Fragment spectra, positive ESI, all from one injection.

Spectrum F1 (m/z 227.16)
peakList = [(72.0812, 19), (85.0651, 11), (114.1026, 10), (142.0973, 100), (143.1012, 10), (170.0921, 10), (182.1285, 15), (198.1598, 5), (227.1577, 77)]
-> Small ions: 142.0973 C6H12N3O+, 114.1026 C5H12N3+, 72.0812 C4H10N+. Retention time: 1.3 min.

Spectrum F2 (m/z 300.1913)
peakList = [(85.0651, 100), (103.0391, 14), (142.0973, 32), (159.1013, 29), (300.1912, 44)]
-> Small ions: 142.0973 C6H12N3O+, 103.0391 C4H7O3+, 85.0651 C5H9O+. Retention time: 1.3 min.

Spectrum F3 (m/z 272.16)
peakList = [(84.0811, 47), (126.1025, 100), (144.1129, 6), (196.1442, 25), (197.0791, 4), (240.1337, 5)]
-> Small ions: 144.1129 C6H14N3O+, 84.0811 C5H10N+. Possible markers: 84.0811 (lysine or pipecolate immonium). Retention time: 1.3 min.

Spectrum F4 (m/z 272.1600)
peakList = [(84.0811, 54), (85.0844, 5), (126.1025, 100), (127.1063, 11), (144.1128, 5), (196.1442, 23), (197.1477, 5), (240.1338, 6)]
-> Small ions: 144.1128 C6H14N3O+, 84.0811 C5H10N+. Possible markers: 84.0811 (lysine or pipecolate immonium). Retention time: 1.3 min.

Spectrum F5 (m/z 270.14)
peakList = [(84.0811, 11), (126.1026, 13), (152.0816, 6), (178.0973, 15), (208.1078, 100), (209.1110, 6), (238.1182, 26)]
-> Small ions: 152.0816 C7H10N3O+. Retention time: 1.3 min.

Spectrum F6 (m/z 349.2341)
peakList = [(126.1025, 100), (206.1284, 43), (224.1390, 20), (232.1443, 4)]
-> Unassigned. Retention time: 1.3 min.

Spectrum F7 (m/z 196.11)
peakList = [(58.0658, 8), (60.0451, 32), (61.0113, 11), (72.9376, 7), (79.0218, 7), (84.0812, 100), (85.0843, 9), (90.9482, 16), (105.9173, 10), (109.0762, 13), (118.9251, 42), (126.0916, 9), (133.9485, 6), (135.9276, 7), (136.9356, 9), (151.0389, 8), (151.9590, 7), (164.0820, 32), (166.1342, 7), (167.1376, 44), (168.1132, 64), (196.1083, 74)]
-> Small ions: 168.1132 C8H14N3O+, 109.0762 C6H9N2+, 84.0812 C5H10N+, 60.0451 C2H6NO+, 58.0658 C3H8N+. Possible markers: 84.0812 (lysine or pipecolate immonium). Retention time: 1.3 min.

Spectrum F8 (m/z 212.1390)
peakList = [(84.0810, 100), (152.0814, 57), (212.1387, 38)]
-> Small ions: 152.0814 C7H10N3O+, 84.0810 C5H10N+. Possible markers: 84.0810 (lysine or pipecolate immonium). Retention time: 1.3 min.

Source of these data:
Organism: Euphorbiaceae
Acquired on: Q-Exactive Plus
Preparation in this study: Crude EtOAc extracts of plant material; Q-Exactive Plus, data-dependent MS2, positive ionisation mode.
Setting: New Caledonia
Material: plant crude extract
Method: Q-Exactive Plus, ddMS2, positive mode
Extract: ethyl acetate
Title: New Caledonian Euphorbiaceae part1
Repository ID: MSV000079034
